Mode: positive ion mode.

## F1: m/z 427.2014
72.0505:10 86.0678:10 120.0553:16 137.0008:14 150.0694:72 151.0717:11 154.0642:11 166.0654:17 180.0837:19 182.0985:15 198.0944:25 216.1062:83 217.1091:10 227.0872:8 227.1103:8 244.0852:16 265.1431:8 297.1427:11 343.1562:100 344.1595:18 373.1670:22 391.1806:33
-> Mass differences fit 2 H2O to 391.1806. Low-mass fragments fit 120.0553 C6H6N3+. Tentative formulas, best first: C19H31N4O5S+, score 0.13. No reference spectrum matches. RT 107 s.

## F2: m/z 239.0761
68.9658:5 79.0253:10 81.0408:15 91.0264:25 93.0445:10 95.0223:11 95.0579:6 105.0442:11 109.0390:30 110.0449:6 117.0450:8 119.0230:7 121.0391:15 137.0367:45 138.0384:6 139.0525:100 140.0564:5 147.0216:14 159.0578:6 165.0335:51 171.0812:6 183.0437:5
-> Low-mass fragments fit 109.0390 C5H5N2O+, 105.0442 C6H5N2+, 93.0445 C5H5N2+. No formula scored well. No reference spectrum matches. RT 129 s.

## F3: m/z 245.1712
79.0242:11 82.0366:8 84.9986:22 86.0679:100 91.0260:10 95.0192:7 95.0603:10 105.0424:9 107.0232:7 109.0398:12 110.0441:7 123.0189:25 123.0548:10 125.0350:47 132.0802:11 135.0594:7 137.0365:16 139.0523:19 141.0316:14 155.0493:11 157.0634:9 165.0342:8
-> No formula scored well. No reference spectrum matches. RT 107 s.

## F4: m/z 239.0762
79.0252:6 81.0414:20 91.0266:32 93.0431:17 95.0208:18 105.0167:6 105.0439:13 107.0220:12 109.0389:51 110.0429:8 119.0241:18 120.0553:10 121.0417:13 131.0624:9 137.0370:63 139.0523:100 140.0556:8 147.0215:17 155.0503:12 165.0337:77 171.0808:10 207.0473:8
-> Low-mass fragments fit 120.0553 C6H6N3+, 109.0389 C5H5N2O+, 105.0439 C6H5N2+. No formula scored well. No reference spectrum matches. RT 132 s.

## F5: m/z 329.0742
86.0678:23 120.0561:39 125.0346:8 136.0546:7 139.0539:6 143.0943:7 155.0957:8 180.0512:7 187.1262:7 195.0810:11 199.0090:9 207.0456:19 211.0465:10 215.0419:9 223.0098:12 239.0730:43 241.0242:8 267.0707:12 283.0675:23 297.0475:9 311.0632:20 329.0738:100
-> Mass differences fit H2O to 311.0632, CH4O to 297.0475, CH2O2 to 283.0675. Low-mass fragments fit 125.0346 C5H5N2O2+. No formula scored well. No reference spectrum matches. RT 99 s.

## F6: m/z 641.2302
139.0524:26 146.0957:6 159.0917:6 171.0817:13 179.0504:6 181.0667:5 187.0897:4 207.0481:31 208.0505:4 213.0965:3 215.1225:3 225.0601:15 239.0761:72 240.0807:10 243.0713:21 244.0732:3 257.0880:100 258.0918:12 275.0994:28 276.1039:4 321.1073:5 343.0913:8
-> Low-mass fragments fit 159.0917 C10H11N2+, 146.0957 C10H12N+. No formula scored well. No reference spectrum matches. RT 131 s.

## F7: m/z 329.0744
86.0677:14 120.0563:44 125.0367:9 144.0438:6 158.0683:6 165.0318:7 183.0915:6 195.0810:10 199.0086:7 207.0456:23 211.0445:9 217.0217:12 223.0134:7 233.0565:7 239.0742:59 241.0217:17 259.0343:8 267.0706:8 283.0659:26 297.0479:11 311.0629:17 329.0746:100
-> Mass differences fit H2O to 311.0629, CH4O to 297.0479. Tentative formulas, best first: C14H12F3N2O4+, score 0.25. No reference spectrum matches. RT 101 s.

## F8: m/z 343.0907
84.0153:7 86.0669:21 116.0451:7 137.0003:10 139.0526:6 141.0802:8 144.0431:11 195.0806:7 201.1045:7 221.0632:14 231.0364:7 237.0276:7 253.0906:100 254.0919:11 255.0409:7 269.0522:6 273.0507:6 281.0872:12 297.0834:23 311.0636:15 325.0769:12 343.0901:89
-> Mass differences fit CH4O to 311.0636, CH2O2 to 297.0834. No formula scored well. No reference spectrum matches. RT 127 s.

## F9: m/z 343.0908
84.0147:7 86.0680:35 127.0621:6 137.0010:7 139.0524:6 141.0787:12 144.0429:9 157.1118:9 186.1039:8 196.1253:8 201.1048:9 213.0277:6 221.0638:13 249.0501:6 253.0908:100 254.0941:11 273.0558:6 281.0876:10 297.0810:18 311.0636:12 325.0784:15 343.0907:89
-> Mass differences fit H2O to 325.0784, CH4O to 311.0636. No formula scored well. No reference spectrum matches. RT 123 s.

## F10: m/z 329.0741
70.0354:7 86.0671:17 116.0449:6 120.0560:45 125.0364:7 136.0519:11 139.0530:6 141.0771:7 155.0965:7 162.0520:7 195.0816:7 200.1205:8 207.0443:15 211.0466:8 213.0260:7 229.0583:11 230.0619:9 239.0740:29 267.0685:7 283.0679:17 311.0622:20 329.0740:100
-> Mass differences fit H2O to 311.0622, CH2O2 to 283.0679. Tentative formulas, best first: C11H13N4O8+, score 0.34; C12H17N4O3S2+, score 0.11. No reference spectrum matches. RT 97 s.

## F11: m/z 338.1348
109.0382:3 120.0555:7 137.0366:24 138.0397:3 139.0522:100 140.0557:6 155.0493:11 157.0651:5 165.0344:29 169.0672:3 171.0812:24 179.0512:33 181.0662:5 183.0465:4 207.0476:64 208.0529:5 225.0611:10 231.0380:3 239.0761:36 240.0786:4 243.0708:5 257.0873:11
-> Low-mass fragments fit 120.0555 C6H6N3+. Tentative formulas, best first: C11H26NNaO7P+, score 0.09. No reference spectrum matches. RT 116 s.

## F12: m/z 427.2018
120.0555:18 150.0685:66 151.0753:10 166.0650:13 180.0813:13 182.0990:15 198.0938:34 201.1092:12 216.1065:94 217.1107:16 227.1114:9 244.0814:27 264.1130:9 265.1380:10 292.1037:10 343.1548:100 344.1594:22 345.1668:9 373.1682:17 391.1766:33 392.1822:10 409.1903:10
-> Mass differences fit H2O to 409.1903, 3 H2O to 373.1682. Low-mass fragments fit 120.0555 C6H6N3+. No formula scored well. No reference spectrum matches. RT 108 s.

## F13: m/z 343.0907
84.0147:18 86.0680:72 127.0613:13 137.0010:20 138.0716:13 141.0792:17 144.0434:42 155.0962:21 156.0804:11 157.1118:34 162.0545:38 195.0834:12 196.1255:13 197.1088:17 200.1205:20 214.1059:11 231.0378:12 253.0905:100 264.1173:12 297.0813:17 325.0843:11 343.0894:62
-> Low-mass fragments fit 156.0804 C11H10N+. No formula scored well. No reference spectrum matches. RT 111 s.

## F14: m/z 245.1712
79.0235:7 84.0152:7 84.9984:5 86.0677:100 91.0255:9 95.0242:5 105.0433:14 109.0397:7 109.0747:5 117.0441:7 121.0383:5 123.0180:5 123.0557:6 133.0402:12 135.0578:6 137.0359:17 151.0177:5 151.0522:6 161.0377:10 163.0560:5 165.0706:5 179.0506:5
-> No formula scored well. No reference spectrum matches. RT 121 s.

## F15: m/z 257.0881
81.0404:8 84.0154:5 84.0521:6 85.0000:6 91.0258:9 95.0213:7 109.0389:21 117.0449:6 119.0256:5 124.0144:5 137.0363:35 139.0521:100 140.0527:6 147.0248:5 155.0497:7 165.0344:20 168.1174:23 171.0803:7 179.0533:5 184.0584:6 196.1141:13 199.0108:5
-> Low-mass fragments fit 117.0449 C7H5N2+, 109.0389 C5H5N2O+. No formula scored well. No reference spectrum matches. RT 117 s.

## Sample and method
Species: Ramaria formosa
Mass spectrometer: impact HD
Study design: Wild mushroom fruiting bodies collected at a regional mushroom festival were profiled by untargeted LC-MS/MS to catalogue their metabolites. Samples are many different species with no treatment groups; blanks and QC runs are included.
Sample: setting: wild collected, mushroom festival, rural; material: mushroom fruiting body tissue; extract: methanol
Study: Mount Pisgah Mushrooms 2019 Samples
Keywords: Mushrooms, Mount Pisgah
